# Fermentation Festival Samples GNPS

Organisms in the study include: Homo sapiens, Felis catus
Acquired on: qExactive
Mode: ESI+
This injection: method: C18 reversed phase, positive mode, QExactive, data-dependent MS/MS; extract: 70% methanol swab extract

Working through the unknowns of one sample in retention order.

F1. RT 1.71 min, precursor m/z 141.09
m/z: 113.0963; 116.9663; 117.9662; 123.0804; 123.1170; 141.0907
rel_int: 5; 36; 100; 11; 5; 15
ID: Fragments with one fitting formula: 123.0804 C8H11O+, 113.0963 C7H13O+.

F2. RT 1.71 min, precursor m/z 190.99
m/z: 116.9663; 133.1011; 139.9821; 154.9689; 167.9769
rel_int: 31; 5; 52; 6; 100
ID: Reads as inorganic or metal-containing ion.

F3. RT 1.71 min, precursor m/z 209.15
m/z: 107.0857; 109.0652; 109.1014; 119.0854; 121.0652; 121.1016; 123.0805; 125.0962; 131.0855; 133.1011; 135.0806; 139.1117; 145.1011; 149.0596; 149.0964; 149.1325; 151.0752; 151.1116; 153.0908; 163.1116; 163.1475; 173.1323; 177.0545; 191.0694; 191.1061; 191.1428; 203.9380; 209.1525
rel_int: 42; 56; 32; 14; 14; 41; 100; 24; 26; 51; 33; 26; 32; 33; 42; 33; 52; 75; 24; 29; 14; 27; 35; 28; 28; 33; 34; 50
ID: No annotation.

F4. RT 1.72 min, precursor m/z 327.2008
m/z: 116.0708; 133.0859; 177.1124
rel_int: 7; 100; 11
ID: Fragments with one fitting formula: 133.0859 C6H13O3+, 116.0708 C5H10NO2+.

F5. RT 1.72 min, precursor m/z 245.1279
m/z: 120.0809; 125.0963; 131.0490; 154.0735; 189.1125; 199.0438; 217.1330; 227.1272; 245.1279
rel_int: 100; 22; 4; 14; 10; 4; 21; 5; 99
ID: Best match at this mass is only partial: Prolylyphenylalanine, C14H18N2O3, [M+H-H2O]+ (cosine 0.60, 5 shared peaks). Fragments with one fitting formula: 125.0963 C8H13O+, 120.0809 C8H10N+.

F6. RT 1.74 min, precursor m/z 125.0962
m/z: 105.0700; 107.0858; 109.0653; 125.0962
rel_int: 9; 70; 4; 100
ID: Fragments with one fitting formula: 109.0653 C7H9O+, 107.0858 C8H11+.

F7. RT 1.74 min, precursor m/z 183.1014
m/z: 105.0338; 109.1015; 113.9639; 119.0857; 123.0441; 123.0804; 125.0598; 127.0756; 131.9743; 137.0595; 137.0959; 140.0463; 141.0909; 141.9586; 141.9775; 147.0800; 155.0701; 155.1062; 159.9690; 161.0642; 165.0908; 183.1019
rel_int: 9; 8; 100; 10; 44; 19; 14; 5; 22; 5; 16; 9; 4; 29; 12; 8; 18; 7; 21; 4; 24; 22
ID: Fragments with one fitting formula: 155.1062 C9H15O2+, 155.0701 C8H11O3+, 137.0959 C9H13O+, 127.0756 C7H11O2+, 125.0598 C7H9O2+, 123.0804 C8H11O+, 123.0441 C7H7O2+, 119.0857 C9H11+, 109.1015 C8H13+.

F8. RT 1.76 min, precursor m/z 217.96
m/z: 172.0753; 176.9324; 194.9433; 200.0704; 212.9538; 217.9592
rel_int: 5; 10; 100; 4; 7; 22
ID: Reads as inorganic or metal-containing ion.

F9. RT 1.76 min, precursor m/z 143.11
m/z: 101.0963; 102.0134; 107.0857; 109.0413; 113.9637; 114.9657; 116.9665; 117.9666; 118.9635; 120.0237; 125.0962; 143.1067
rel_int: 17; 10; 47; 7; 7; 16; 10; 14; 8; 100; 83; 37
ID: Not annotated.

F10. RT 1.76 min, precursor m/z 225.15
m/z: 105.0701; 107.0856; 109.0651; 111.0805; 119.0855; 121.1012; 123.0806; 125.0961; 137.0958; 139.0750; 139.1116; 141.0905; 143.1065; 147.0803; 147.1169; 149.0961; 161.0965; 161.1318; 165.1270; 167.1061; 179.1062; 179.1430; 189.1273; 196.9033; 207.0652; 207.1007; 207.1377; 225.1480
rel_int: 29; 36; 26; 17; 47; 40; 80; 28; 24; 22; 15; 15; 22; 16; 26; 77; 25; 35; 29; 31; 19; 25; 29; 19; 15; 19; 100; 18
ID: Fragments with one fitting formula: 165.1270 C11H17O+, 161.1318 C12H17+, 149.0961 C10H13O+, 147.1169 C11H15+, 143.1065 C8H15O2+, 139.1116 C9H15O+, 137.0958 C9H13O+, 125.0961 C8H13O+, 123.0806 C8H11O+, 121.1012 C9H13+, 119.0855 C9H11+, 111.0805 C7H11O+, 109.0651 C7H9O+, 107.0856 C8H11+, 105.0701 C8H9+.

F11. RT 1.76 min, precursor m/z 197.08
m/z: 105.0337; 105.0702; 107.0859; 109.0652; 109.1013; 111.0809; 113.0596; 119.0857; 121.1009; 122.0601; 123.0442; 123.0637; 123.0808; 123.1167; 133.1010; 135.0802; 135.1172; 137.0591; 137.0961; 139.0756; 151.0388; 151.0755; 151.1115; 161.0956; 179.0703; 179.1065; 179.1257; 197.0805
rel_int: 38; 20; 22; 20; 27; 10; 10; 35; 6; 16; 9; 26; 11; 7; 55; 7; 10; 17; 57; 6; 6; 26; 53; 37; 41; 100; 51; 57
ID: Fragments with one fitting formula: 151.0755 C9H11O2+, 139.0756 C8H11O2+, 137.0961 C9H13O+, 135.0802 C9H11O+, 123.0808 C8H11O+, 123.0442 C7H7O2+, 122.0601 C7H8NO+, 121.1009 C9H13+, 119.0857 C9H11+, 113.0596 C6H9O2+, 111.0809 C7H11O+, 109.1013 C8H13+, 109.0652 C7H9O+, 107.0859 C8H11+, 105.0702 C8H9+.

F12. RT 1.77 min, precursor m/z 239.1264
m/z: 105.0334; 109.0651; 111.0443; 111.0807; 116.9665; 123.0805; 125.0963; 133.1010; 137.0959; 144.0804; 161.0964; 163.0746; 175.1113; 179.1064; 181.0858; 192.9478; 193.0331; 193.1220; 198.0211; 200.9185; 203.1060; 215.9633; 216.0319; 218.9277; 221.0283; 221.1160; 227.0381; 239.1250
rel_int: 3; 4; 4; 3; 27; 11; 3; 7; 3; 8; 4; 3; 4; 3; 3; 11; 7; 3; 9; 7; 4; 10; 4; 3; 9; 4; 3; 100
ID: Fragments with one fitting formula: 144.0804 C10H10N+, 137.0959 C9H13O+, 133.1010 C10H13+, 125.0963 C8H13O+, 123.0805 C8H11O+, 111.0807 C7H11O+, 111.0443 C6H7O2+, 109.0651 C7H9O+.

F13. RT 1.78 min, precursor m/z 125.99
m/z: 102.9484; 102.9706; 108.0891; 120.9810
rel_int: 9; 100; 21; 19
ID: Reads as inorganic or metal-containing ion.

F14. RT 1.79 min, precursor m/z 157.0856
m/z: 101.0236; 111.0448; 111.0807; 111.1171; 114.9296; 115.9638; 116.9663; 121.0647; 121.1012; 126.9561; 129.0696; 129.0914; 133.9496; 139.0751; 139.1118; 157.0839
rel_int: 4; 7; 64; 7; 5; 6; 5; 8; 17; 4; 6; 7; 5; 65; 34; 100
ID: Fragments with one fitting formula: 129.0914 C7H13O2+, 111.0807 C7H11O+, 101.0236 C4H5O3+.

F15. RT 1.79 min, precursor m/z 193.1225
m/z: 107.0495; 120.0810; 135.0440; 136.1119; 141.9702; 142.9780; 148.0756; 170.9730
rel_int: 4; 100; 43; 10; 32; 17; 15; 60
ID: Fragments with one fitting formula: 136.1119 C9H14N+, 120.0810 C8H10N+.

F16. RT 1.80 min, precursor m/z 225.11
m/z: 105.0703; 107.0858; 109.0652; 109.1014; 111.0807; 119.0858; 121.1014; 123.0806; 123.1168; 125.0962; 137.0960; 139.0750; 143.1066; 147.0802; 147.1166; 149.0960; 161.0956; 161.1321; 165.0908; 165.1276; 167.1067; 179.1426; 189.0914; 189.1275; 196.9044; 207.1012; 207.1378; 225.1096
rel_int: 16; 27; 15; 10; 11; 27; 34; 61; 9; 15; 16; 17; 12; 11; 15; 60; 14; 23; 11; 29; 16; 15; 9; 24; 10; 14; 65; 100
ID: Fragments with one fitting formula: 147.1166 C11H15+, 143.1066 C8H15O2+, 125.0962 C8H13O+, 123.1168 C9H15+, 111.0807 C7H11O+, 109.1014 C8H13+.

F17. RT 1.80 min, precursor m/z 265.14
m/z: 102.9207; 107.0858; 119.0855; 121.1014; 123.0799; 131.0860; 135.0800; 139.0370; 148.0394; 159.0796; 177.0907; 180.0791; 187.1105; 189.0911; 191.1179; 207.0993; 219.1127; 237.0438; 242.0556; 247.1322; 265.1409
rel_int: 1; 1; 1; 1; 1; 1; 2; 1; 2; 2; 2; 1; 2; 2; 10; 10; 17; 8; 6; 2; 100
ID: Fragments with one fitting formula: 121.1014 C9H13+, 107.0858 C8H11+.

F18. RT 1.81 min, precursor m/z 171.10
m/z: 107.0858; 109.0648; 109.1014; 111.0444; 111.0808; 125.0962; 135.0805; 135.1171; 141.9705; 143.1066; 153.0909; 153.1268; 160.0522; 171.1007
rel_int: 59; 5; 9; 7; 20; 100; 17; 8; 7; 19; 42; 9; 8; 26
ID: Fragments with one fitting formula: 143.1066 C8H15O2+, 125.0962 C8H13O+, 111.0808 C7H11O+, 111.0444 C6H7O2+, 109.1014 C8H13+, 109.0648 C7H9O+, 107.0858 C8H11+.

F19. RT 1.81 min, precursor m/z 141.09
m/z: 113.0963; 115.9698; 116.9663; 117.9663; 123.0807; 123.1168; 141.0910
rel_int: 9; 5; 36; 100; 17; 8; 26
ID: Fragments with one fitting formula: 123.0807 C8H11O+, 113.0963 C7H13O+.
